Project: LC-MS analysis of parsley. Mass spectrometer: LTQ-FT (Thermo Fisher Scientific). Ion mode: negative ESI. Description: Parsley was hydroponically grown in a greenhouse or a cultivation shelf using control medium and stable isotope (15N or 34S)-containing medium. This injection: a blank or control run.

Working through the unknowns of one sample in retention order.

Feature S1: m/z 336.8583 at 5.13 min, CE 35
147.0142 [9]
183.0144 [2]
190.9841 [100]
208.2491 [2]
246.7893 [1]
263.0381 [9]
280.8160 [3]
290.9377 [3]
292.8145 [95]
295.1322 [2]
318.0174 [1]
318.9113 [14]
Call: Reads as inorganic or metal-containing ion. Confidence 0.65.

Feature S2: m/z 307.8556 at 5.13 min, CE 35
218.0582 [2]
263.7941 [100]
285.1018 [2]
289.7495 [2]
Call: Reads as inorganic or metal-containing ion. Confidence 0.65.

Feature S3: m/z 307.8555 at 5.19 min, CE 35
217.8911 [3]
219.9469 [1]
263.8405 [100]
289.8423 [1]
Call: Reads as inorganic or metal-containing ion. Confidence 0.65.

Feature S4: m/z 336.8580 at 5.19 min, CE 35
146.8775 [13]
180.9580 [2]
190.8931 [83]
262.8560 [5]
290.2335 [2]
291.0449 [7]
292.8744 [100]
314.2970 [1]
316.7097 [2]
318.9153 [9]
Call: Reads as inorganic or metal-containing ion. Confidence 0.80.

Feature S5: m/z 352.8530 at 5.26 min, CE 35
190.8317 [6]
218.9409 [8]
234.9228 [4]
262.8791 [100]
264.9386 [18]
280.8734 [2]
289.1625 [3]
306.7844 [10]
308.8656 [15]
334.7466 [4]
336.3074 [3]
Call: Reads as inorganic or metal-containing ion. Confidence 0.80.

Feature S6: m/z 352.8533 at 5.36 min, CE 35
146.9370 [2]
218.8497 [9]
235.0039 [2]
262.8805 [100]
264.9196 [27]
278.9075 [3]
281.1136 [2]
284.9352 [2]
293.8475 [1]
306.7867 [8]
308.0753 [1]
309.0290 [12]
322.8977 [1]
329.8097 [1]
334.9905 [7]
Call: Reads as inorganic or metal-containing ion. This scan alone may not settle the call. Confidence 0.78.

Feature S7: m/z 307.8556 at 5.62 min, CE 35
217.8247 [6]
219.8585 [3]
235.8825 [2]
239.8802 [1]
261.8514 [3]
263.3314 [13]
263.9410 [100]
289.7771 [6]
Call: Reads as inorganic or metal-containing ion. Confidence 0.65.

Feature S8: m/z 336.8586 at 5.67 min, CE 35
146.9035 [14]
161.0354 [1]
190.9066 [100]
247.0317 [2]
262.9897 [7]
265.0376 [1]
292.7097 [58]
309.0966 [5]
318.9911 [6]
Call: Reads as inorganic or metal-containing ion. Confidence 0.65.

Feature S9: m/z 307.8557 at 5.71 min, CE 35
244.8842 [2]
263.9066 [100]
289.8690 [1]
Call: Reads as inorganic or metal-containing ion. This scan alone may not settle the call. Confidence 0.78.

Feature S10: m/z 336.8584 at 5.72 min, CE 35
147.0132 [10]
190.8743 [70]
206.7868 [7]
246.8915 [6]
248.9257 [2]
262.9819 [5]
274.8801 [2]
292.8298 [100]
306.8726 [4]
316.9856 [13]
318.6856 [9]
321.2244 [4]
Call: Reads as inorganic or metal-containing ion. Confidence 0.65.

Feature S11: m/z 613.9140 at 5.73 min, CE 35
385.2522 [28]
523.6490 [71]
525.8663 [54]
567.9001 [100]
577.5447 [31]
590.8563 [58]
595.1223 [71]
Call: Reads as inorganic or metal-containing ion. Confidence 0.65. The spectrum may be mixed.

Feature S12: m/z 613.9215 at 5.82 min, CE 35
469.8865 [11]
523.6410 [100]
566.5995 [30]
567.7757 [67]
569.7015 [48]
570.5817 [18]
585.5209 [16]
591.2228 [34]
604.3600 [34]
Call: Reads as inorganic or metal-containing ion. Confidence 0.65.

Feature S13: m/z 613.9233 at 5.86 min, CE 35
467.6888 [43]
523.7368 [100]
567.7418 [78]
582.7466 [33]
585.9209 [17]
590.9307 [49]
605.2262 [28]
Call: Reads as inorganic or metal-containing ion. Confidence 0.65. The spectrum may be mixed.

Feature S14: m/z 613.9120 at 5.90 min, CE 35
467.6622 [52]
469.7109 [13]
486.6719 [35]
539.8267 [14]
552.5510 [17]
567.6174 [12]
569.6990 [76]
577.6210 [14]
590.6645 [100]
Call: Reads as inorganic or metal-containing ion. Confidence 0.65. The spectrum may be mixed.

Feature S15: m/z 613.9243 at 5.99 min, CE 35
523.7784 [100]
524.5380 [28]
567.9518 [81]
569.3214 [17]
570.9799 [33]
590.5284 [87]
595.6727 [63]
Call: Reads as inorganic or metal-containing ion. Confidence 0.65. The spectrum may be mixed.

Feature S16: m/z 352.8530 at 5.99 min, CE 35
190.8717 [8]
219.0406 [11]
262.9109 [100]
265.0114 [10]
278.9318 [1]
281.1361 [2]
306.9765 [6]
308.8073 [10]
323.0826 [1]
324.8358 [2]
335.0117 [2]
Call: Reads as inorganic or metal-containing ion. This scan alone may not settle the call. Confidence 0.78.

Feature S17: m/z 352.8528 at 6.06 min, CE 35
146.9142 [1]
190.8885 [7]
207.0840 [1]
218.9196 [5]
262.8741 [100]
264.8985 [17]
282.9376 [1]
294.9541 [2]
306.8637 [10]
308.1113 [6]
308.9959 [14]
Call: Reads as inorganic or metal-containing ion. This scan alone may not settle the call. Confidence 0.78.

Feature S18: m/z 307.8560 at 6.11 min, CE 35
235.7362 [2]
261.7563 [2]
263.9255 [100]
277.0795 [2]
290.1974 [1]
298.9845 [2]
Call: Reads as inorganic or metal-containing ion. Confidence 0.65.

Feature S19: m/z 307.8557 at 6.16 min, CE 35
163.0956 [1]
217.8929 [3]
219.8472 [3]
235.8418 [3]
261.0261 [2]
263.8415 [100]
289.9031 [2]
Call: Reads as inorganic or metal-containing ion. Confidence 0.65.

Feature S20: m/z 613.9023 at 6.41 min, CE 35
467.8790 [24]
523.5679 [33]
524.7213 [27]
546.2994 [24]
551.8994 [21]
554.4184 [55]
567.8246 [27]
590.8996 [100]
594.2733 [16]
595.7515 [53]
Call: Reads as inorganic or metal-containing ion. Confidence 0.65. The spectrum may be mixed.

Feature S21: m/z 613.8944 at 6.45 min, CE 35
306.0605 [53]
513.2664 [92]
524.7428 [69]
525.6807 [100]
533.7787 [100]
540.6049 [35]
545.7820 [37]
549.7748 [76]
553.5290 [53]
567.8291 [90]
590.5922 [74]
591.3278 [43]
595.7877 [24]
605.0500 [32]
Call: Reads as inorganic or metal-containing ion. Confidence 0.65. The spectrum may be mixed.

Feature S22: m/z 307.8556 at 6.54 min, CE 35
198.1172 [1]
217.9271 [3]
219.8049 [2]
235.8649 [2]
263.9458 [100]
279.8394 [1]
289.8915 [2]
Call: Reads as inorganic or metal-containing ion. Confidence 0.65.

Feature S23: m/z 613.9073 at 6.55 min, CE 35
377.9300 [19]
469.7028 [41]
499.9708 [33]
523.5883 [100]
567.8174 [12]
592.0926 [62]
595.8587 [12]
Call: Reads as inorganic or metal-containing ion. Confidence 0.65.

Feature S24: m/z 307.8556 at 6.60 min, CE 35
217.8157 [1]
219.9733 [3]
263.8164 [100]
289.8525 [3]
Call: Reads as inorganic or metal-containing ion. Confidence 0.65.

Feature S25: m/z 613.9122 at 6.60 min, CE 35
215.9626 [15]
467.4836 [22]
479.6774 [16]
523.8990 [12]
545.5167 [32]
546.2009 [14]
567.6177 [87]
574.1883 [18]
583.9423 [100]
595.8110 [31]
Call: Reads as inorganic or metal-containing ion. Confidence 0.65.
